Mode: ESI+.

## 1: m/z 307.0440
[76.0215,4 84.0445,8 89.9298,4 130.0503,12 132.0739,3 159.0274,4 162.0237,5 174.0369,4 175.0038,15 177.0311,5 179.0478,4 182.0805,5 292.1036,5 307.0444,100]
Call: Low-mass fragments fit 130.0503 C5H8NO3+, 84.0445 C4H6NO+. It comes off at 18 s.

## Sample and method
Species: Mus musculus
Instrument: Bruker impact HD (Q-TOF)
Preparation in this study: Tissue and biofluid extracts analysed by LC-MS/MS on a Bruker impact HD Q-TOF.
Sample: time: embryonic day 17.5; treatment: saline (vehicle control); material: colon
Dataset: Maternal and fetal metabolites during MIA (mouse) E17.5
Tags: Microbiome, pregnancy, fetomaternal
Repository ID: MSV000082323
